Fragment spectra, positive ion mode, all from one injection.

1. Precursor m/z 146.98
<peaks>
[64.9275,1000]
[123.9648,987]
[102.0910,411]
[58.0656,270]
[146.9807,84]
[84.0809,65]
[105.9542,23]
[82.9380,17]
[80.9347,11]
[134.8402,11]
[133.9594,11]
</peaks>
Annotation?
Reads as inorganic or metal-containing ion. This scan alone may not settle the call. Retention time: 19.5 min.

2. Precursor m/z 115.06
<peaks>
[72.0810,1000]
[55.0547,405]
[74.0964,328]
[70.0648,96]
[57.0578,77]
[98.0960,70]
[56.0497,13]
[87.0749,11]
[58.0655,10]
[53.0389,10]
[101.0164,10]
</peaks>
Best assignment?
Low-mass fragments fit 55.0547 C4H7+. Retention time: 19.2 min.

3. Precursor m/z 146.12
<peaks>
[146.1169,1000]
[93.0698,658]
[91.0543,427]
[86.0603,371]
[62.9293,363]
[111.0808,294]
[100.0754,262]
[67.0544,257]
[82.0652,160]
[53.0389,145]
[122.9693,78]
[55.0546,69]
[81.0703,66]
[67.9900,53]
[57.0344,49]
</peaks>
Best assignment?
Unknown. Retention time: 21.0 min.

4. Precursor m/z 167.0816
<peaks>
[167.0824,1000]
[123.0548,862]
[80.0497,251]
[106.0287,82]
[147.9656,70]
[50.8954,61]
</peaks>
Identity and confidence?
Low-mass fragments fit 123.0548 C6H7N2O+, 80.0497 C5H6N+. Retention time: 20.2 min.

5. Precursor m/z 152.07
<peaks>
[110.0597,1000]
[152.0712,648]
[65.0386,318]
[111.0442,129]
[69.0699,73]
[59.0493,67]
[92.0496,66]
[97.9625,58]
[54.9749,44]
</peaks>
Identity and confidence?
Low-mass fragments fit 111.0442 C6H7O2+, 110.0597 C6H8NO+, 92.0496 C6H6N+, 69.0699 C5H9+, 65.0386 C5H5+, 59.0493 C3H7O+. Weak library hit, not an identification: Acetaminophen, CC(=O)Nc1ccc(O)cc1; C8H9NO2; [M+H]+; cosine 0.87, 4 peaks. Retention time: 19.2 min.

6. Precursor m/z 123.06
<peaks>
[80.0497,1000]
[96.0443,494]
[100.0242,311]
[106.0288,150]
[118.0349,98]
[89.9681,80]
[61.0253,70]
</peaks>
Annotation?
Not annotated. Retention time: 19.8 min.

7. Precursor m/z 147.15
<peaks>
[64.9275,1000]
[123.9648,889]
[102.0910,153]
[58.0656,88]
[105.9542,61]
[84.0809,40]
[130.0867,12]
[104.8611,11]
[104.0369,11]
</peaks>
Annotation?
Low-mass fragments fit 102.0910 C5H12NO+, 58.0656 C3H8N+. Retention time: 18.7 min.

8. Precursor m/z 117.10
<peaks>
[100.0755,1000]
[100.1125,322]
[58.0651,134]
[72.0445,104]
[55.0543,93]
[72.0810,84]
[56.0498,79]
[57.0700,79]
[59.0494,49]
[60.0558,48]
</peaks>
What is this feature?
Not annotated. Retention time: 19.1 min.

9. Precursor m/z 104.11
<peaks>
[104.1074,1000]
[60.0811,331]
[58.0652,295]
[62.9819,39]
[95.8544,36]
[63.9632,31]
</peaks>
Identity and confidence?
Unknown. Retention time: 18.3 min.

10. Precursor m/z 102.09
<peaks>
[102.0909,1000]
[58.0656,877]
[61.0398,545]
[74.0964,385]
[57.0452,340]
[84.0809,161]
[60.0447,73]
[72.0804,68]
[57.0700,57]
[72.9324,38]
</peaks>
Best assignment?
Low-mass fragments fit 84.0809 C5H10N+, 74.0964 C4H12N+, 72.0804 C4H10N+, 60.0447 C2H6NO+, 58.0656 C3H8N+, 57.0700 C4H9+, 57.0452 C2H5N2+. Commonly read as 84.0809 (lysine or pipecolate immonium), though other structures fit. Retention time: 18.3 min.

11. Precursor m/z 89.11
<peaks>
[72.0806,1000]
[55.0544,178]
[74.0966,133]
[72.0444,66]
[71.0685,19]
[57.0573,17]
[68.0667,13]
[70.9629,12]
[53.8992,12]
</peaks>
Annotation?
Unknown. Retention time: 20.8 min.

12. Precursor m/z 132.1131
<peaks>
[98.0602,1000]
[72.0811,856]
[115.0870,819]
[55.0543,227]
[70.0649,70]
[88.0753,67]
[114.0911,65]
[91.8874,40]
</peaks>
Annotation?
Low-mass fragments fit 115.0870 C5H11N2O+, 88.0753 C4H10NO+, 72.0811 C4H10N+, 70.0649 C4H8N+, 55.0543 C4H7+. Retention time: 20.0 min.

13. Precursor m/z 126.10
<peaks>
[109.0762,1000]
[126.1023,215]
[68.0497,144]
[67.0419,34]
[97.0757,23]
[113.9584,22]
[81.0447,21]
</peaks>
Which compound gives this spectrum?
Not annotated. Retention time: 18.5 min.

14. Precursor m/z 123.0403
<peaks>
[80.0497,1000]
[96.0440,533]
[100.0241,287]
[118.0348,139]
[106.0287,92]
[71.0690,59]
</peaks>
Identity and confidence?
Not annotated. Retention time: 19.7 min.

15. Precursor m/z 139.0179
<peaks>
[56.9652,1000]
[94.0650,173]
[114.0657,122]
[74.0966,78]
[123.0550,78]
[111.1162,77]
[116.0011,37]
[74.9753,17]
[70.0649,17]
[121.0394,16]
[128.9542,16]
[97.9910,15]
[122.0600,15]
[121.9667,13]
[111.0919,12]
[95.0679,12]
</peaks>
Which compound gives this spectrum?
Likely calcium adduct ion: CaC4H7N2O+. Retention time: 19.4 min.

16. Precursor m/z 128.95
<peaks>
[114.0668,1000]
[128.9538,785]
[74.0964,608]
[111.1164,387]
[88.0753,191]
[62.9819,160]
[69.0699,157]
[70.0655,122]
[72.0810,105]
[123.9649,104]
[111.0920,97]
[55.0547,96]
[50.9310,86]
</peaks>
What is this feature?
Unknown. Retention time: 18.7 min.

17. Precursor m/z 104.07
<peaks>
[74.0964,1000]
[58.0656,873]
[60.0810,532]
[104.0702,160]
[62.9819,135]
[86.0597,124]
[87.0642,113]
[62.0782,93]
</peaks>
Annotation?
Low-mass fragments fit 86.0597 C4H8NO+, 60.0810 C3H10N+, 58.0656 C3H8N+. Retention time: 18.5 min.

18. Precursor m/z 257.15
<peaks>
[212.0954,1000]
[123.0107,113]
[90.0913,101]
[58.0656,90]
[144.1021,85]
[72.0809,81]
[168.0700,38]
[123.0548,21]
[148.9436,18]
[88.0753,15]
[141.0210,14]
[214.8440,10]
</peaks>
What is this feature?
Low-mass fragments fit 144.1021 C7H14NO2+, 90.0913 C4H12NO+, 72.0809 C4H10N+, 58.0656 C3H8N+. Retention time: 19.1 min.

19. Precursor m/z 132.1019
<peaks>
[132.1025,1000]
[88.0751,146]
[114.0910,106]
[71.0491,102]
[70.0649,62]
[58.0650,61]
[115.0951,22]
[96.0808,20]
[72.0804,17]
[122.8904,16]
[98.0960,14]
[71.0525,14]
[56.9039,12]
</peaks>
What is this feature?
Low-mass fragments fit 114.0910 C6H12NO+, 98.0960 C6H12N+, 72.0804 C4H10N+, 71.0491 C4H7O+, 70.0649 C4H8N+, 58.0650 C3H8N+. Commonly read as 70.0649 (proline immonium), though other structures fit. Retention time: 18.8 min.

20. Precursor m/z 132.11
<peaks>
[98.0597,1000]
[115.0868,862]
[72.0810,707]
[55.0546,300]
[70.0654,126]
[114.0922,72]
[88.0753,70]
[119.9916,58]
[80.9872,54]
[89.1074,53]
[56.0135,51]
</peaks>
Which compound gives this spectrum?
Unknown. Retention time: 20.2 min.

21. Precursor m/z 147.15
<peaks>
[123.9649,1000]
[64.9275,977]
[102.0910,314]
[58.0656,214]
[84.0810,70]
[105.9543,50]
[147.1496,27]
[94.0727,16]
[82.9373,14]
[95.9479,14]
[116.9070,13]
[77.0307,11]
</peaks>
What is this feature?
Low-mass fragments fit 102.0910 C5H12NO+, 58.0656 C3H8N+. Retention time: 19.8 min.

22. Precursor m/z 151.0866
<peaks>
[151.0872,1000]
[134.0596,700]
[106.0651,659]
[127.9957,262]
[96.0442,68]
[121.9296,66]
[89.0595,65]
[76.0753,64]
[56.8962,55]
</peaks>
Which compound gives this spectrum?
Low-mass fragments fit 134.0596 C8H8NO+, 106.0651 C7H8N+, 96.0442 C5H6NO+. Retention time: 19.3 min.

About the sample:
Sample origin: Homo sapiens
Instrument: Q Exactive
Preparation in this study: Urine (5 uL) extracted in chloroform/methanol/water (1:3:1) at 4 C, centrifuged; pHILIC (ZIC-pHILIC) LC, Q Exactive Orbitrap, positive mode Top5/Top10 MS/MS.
Method: pHILIC, Q Exactive, positive mode MS/MS
Clinical group: resistant hypertension patients
Smoking: Smoker
Extract: chloroform/methanol/water (1:3:1)
Material: urine
Title: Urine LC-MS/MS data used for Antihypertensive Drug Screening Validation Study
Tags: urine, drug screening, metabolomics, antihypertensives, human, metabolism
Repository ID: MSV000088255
